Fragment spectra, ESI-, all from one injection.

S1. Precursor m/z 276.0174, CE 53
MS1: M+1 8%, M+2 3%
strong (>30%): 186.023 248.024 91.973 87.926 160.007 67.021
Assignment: Likely iron adduct ion: FeC8H14NO6-. Confidence 0.50. tR 8.9 min.

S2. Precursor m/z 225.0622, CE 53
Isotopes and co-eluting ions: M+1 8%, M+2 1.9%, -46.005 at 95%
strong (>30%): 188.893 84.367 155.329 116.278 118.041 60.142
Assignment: Best ion formula, uncertain: C8H9N4O4-. This ion alone may not settle the call. Some main peaks are unassigned, so the spectrum may be mixed. tR 8.9 min.

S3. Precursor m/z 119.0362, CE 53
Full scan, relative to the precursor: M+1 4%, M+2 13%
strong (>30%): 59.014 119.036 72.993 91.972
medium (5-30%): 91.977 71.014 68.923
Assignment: Best ion formula, uncertain: C5H3N4-. This ion alone may not settle the call. Some main peaks are unassigned, so the spectrum may be mixed. tR 8.9 min.

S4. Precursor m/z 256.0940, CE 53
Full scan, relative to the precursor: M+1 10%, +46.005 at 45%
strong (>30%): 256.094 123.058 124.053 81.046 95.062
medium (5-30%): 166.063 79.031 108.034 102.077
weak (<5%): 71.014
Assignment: Tentatively 5-Methylcytidine, Cc1cn(C2OC(CO)C(O)C2O)c(=O)nc1N (C10H15N3O5, [M-H]-). Confidence 0.67. tR 8.9 min.
Chance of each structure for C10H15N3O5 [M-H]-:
  5-Methylcytidine, Cc1cn(C2OC(CO)C(O)C2O)c(=O)nc1N (0.67)
  Cc1cn(C2OCC(O)C(O)C2O)c(=O)nc1N (0.05)
  other (0.28)
Fragment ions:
  71.014 C3H3O2-
  79.031 C4H3N2-
  81.046 C4H5N2-
  95.062 C5H7N2-
  108.034 C5H4N2O-•
  166.063 C7H8N3O2- loss of C3H6O3
  256.094 precursor

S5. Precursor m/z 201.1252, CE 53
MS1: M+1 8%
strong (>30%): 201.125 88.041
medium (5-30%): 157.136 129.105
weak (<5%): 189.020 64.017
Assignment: Ion C9H17N2O3-, likely [M-H]- of C9H18N2O3; structure open. Likely class: Carboxylic acids and derivatives. Confidence 0.88. tR 8.9 min.
Chance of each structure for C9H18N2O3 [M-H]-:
  Leu-ala, CC(C)CC(N)C(=O)NC(C)C(=O)O (0.11)
  other (0.89)
Fragment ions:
  88.041 C3H6NO2-
  201.125 precursor

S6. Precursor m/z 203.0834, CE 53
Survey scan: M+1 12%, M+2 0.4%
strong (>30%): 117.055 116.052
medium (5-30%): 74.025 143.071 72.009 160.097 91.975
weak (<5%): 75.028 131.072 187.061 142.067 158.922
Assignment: Formula: undetermined. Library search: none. tR 8.9 min.

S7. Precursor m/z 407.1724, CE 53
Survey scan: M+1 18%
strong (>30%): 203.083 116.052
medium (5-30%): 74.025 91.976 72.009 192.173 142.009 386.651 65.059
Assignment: Best ion formula, uncertain: C22H23N4O4-. This ion alone may not settle the call. Confidence 0.66. tR 8.9 min.
Fragment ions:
  72.009 C2H2NO2-
  74.025 C2H4NO2-
  203.083 C11H11N2O2-

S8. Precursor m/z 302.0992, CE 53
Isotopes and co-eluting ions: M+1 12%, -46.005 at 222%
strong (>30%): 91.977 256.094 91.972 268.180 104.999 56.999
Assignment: The ion is C11H16N3O7-. This ion alone may not settle the call. Some main peaks are unassigned, so the spectrum may be mixed. tR 8.9 min.

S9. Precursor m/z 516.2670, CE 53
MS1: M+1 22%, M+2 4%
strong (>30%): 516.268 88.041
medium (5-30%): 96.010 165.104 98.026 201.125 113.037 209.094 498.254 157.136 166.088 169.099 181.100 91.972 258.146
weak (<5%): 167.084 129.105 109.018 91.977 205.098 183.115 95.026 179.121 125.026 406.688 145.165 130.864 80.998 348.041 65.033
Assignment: Ion C22H38N5O9-, likely [M-H]- of C22H39N5O9; structure open. Confidence 0.78. tR 9.0 min.
Fragment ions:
  88.041 C3H6NO2-
  95.026 C4H3N2O-
  96.010 C4H2NO2-
  98.026 C4H4NO2-
  157.136 C8H17N2O-
  165.104 C9H13N2O-
  166.088 C9H12NO2-
  167.084 C8H11N2O2-
  169.099 C8H13N2O2-
  181.100 C9H13N2O2-
  183.115 C9H15N2O2-
  201.125 C9H17N2O3-
  209.094 C10H13N2O3-
  258.146 C11H20N3O4-
  516.268 precursor

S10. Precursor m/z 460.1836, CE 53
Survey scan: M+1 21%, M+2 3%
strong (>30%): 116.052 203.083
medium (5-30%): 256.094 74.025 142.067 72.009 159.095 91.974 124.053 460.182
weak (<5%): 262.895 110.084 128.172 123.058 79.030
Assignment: Formula: undetermined. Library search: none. tR 9.0 min.

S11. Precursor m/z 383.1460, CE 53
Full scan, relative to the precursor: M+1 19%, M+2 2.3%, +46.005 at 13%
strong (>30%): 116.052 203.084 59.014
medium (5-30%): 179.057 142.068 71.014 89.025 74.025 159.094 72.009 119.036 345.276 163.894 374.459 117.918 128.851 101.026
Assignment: Precursor loses C6H12O6 to 203.084. Formula: undetermined. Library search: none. tR 9.0 min.

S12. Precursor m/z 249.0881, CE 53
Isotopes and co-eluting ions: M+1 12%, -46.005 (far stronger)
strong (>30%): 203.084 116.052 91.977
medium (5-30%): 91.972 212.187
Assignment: The ion is C12H13N2O4-. This ion alone may not settle the call. Some main peaks are unassigned, so the spectrum may be mixed. tR 9.0 min.

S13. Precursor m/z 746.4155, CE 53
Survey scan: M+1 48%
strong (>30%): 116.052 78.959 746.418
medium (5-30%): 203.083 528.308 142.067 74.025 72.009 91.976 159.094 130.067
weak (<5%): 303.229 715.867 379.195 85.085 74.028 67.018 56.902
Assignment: Formula: undetermined. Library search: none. tR 9.0 min.

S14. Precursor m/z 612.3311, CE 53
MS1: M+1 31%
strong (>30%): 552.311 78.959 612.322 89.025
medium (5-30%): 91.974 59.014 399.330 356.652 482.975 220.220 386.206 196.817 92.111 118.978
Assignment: Formula: undetermined. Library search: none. tR 9.0 min.

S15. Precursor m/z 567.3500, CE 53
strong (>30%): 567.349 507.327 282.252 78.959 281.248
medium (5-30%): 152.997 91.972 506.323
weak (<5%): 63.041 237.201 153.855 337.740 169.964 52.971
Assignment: Best ion formula, uncertain: C27H53NO9P-. What was isolated is the M+1 isotope of that ion. tR 9.1 min.

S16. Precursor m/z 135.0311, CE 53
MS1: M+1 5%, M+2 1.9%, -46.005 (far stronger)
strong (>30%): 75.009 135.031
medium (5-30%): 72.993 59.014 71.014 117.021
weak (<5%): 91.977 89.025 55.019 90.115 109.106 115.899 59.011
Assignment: Best ion formula, uncertain: C5H3N4O-. The call may need more than this one scan. Some main peaks are unassigned, so the spectrum may be mixed. tR 9.1 min.

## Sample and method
Source: Rattus norvegicus
Acquired on: Thermo Q Exactive Orbitrap
This injection: treatment: fluoxetine; health: chronic social isolation (depression model); dose: 15 mg/kg/day; time: 3 weeks treatment; material: serum; group: Chronic social isolation
Title: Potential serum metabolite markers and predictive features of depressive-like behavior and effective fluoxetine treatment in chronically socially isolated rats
